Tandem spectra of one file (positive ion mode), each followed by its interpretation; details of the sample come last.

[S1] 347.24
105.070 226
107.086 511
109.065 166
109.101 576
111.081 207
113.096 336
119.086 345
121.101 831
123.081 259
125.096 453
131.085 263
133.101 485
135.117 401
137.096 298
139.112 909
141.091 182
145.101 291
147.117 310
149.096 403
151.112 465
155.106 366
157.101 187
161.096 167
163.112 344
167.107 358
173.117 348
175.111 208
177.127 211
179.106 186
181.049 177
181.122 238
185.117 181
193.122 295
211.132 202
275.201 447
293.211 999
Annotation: Low-mass fragments fit 163.112 C11H15O+, 157.101 C12H13+, 151.112 C10H15O+, 149.096 C10H13O+, 147.117 C11H15+, 145.101 C11H13+, 141.091 C8H13O2+, 139.112 C9H15O+, 137.096 C9H13O+, 135.117 C10H15+, 131.085 C10H11+, 125.096 C8H13O+, 123.081 C8H11O+, 119.086 C9H11+, 113.096 C7H13O+, 111.081 C7H11O+, 109.101 C8H13+, 109.065 C7H9O+, 107.086 C8H11+, 105.070 C8H9+. No formula scored well. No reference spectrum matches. Retention time: 230 s.

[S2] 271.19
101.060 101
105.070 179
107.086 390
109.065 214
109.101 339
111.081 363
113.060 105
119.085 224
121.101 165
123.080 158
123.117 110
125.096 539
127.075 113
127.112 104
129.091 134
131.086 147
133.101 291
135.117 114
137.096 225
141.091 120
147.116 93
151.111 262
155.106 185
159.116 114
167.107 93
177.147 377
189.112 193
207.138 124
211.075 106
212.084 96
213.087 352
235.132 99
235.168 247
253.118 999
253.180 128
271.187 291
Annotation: Low-mass fragments fit 167.107 C10H15O2+, 155.106 C9H15O2+, 151.111 C10H15O+, 141.091 C8H13O2+, 137.096 C9H13O+, 135.117 C10H15+, 129.091 C7H13O2+, 127.112 C8H15O+, 127.075 C7H11O2+, 125.096 C8H13O+, 123.117 C9H15+, 123.080 C8H11O+, 113.060 C6H9O2+, 111.081 C7H11O+, 109.101 C8H13+, 109.065 C7H9O+, 107.086 C8H11+, 101.060 C5H9O2+. No formula scored well. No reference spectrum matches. Retention time: 230 s.

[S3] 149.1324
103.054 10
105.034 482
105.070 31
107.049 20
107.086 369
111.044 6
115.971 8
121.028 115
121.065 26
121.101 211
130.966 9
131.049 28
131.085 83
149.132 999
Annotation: Low-mass fragments fit 107.086 C8H11+, 105.070 C8H9+. No formula scored well. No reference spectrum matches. Retention time: 231 s.

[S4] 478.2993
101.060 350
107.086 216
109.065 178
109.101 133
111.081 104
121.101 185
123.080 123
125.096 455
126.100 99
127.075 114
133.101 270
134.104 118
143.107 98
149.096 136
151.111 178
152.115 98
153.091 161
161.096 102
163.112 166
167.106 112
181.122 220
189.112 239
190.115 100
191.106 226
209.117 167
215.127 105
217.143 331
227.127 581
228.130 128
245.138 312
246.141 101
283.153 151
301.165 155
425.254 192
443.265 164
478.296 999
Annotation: Low-mass fragments fit 163.112 C11H15O+, 149.096 C10H13O+, 143.107 C8H15O2+, 127.075 C7H11O2+, 125.096 C8H13O+, 123.080 C8H11O+, 111.081 C7H11O+, 109.101 C8H13+, 109.065 C7H9O+, 107.086 C8H11+, 101.060 C5H9O2+. No formula scored well. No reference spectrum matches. Retention time: 231 s.

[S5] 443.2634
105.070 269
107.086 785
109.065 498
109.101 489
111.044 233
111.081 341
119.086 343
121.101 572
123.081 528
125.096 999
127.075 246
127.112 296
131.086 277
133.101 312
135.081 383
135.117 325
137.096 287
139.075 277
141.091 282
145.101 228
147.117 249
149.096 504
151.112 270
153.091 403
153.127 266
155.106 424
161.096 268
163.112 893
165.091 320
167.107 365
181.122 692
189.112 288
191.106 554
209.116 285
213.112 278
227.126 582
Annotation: Low-mass fragments fit 163.112 C11H15O+, 153.127 C10H17O+, 153.091 C9H13O2+, 151.112 C10H15O+, 149.096 C10H13O+, 147.117 C11H15+, 145.101 C11H13+, 141.091 C8H13O2+, 137.096 C9H13O+, 135.117 C10H15+, 135.081 C9H11O+, 131.086 C10H11+, 127.112 C8H15O+, 127.075 C7H11O2+, 125.096 C8H13O+, 123.081 C8H11O+, 119.086 C9H11+, 111.081 C7H11O+, 111.044 C6H7O2+, 109.101 C8H13+, 109.065 C7H9O+, 107.086 C8H11+, 105.070 C8H9+. No formula scored well. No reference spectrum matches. Retention time: 231 s.

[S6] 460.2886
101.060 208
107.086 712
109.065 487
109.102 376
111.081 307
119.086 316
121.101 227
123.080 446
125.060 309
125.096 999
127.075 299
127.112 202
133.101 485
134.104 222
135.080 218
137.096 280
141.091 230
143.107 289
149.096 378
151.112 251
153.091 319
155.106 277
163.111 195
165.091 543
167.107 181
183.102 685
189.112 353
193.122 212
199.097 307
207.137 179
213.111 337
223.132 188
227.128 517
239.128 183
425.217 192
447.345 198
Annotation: Low-mass fragments fit 167.107 C10H15O2+, 155.106 C9H15O2+, 151.112 C10H15O+, 149.096 C10H13O+, 143.107 C8H15O2+, 141.091 C8H13O2+, 137.096 C9H13O+, 135.080 C9H11O+, 127.112 C8H15O+, 125.096 C8H13O+, 125.060 C7H9O2+, 123.080 C8H11O+, 119.086 C9H11+, 111.081 C7H11O+, 109.102 C8H13+, 109.065 C7H9O+, 107.086 C8H11+, 101.060 C5H9O2+. No formula scored well. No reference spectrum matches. Retention time: 231 s.

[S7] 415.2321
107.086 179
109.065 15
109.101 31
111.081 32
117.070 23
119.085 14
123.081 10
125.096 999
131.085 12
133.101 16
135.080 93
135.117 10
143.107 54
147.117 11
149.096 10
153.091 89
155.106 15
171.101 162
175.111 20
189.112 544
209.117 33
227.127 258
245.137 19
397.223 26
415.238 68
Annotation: Low-mass fragments fit 143.107 C8H15O2+, 135.080 C9H11O+, 125.096 C8H13O+, 107.086 C8H11+. No formula scored well. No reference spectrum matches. Retention time: 232 s.

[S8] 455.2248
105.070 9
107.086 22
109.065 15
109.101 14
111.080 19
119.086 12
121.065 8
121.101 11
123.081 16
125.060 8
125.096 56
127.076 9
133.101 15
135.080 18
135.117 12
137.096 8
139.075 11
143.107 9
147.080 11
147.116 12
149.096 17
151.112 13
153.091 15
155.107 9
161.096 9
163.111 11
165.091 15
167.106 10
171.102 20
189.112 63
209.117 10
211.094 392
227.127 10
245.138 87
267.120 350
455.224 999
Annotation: Low-mass fragments fit 125.096 C8H13O+, 107.086 C8H11+. No formula scored well. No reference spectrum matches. Retention time: 232 s.

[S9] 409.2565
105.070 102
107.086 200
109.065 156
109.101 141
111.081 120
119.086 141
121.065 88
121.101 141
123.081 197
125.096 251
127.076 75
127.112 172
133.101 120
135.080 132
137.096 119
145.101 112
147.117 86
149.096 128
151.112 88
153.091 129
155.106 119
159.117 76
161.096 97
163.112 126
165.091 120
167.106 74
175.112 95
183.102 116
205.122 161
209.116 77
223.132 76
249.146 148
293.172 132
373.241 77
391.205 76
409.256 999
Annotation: Low-mass fragments fit 163.112 C11H15O+, 159.117 C12H15+, 151.112 C10H15O+, 149.096 C10H13O+, 147.117 C11H15+, 145.101 C11H13+, 137.096 C9H13O+, 135.080 C9H11O+, 127.112 C8H15O+, 127.076 C7H11O2+, 125.096 C8H13O+, 123.081 C8H11O+, 121.065 C8H9O+, 119.086 C9H11+, 111.081 C7H11O+, 109.101 C8H13+, 109.065 C7H9O+, 107.086 C8H11+, 105.070 C8H9+. No formula scored well. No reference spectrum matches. Retention time: 233 s.

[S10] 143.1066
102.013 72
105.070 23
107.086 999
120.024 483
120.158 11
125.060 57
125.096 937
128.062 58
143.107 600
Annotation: Low-mass fragments fit 125.096 C8H13O+. No formula scored well. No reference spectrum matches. Retention time: 233 s.

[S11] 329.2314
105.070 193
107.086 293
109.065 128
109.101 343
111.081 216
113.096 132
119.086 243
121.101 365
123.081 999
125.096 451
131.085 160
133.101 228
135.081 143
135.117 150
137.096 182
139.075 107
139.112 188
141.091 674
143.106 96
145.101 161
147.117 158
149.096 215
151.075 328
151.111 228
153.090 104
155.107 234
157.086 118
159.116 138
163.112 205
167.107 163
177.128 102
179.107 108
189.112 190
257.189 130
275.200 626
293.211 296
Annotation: Low-mass fragments fit 167.107 C10H15O2+, 157.086 C8H13O3+, 155.107 C9H15O2+, 151.111 C10H15O+, 147.117 C11H15+, 145.101 C11H13+, 143.106 C8H15O2+, 141.091 C8H13O2+, 139.112 C9H15O+, 135.117 C10H15+, 131.085 C10H11+, 125.096 C8H13O+, 123.081 C8H11O+, 119.086 C9H11+, 113.096 C7H13O+, 111.081 C7H11O+, 109.101 C8H13+, 109.065 C7H9O+, 107.086 C8H11+, 105.070 C8H9+. No formula scored well. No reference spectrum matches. Retention time: 234 s.

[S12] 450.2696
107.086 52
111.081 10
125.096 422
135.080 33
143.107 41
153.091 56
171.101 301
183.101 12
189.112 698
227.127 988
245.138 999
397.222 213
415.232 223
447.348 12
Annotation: Low-mass fragments fit 125.096 C8H13O+, 107.086 C8H11+. No formula scored well. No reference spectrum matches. Retention time: 234 s.

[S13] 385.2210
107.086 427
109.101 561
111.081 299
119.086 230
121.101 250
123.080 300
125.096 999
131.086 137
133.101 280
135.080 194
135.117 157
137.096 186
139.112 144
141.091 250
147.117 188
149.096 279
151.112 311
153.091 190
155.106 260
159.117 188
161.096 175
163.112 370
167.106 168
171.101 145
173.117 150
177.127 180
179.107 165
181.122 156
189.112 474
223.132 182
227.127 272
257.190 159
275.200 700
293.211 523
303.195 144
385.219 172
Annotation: Low-mass fragments fit 173.117 C9H17O3+, 163.112 C11H15O+, 159.117 C12H15+, 155.106 C9H15O2+, 151.112 C10H15O+, 149.096 C10H13O+, 147.117 C11H15+, 141.091 C8H13O2+, 139.112 C9H15O+, 137.096 C9H13O+, 135.117 C10H15+, 135.080 C9H11O+, 131.086 C10H11+, 125.096 C8H13O+, 123.080 C8H11O+, 119.086 C9H11+, 111.081 C7H11O+, 109.101 C8H13+, 107.086 C8H11+. No formula scored well. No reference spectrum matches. Retention time: 234 s.

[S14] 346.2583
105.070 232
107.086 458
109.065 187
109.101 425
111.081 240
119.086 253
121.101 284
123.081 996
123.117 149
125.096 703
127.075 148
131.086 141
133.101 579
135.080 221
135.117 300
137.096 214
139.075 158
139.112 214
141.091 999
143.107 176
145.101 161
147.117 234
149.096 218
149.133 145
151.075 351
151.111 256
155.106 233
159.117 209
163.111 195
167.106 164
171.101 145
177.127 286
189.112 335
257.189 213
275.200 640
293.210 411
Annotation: Low-mass fragments fit 149.133 C11H17+, 147.117 C11H15+, 145.101 C11H13+, 143.107 C8H15O2+, 141.091 C8H13O2+, 139.112 C9H15O+, 137.096 C9H13O+, 135.117 C10H15+, 135.080 C9H11O+, 131.086 C10H11+, 127.075 C7H11O2+, 125.096 C8H13O+, 123.117 C9H15+, 123.081 C8H11O+, 119.086 C9H11+, 111.081 C7H11O+, 109.101 C8H13+, 109.065 C7H9O+, 107.086 C8H11+, 105.070 C8H9+. No formula scored well. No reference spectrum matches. Retention time: 234 s.

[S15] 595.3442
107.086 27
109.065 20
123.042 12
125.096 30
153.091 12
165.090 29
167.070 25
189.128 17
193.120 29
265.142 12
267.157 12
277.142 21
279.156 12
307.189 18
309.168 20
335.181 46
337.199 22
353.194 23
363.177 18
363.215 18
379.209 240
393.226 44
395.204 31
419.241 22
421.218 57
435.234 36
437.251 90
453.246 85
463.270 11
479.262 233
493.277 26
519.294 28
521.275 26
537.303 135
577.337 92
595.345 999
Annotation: Low-mass fragments fit 125.096 C8H13O+, 109.065 C7H9O+, 107.086 C8H11+. No formula scored well. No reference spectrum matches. Retention time: 234 s.

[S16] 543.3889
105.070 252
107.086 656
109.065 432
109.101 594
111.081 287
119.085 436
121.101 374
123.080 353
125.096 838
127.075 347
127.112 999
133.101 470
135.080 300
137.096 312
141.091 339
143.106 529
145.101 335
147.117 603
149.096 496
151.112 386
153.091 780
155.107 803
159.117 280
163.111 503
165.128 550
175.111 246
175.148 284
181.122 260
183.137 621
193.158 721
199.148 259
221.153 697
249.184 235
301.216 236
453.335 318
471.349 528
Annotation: Low-mass fragments fit 165.128 C11H17O+, 159.117 C12H15+, 155.107 C9H15O2+, 151.112 C10H15O+, 149.096 C10H13O+, 147.117 C11H15+, 145.101 C11H13+, 141.091 C8H13O2+, 137.096 C9H13O+, 135.080 C9H11O+, 127.112 C8H15O+, 127.075 C7H11O2+, 125.096 C8H13O+, 123.080 C8H11O+, 119.085 C9H11+, 111.081 C7H11O+, 109.101 C8H13+, 109.065 C7H9O+, 107.086 C8H11+, 105.070 C8H9+. No formula scored well. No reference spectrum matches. Retention time: 234 s.

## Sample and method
The study covers: Homo sapiens, Felis catus
Instrument: qExactive
Extract: 70% methanol swab extract
Method: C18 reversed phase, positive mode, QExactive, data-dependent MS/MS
Title: Fermentation Festival Samples GNPS
Keywords: Fermentation
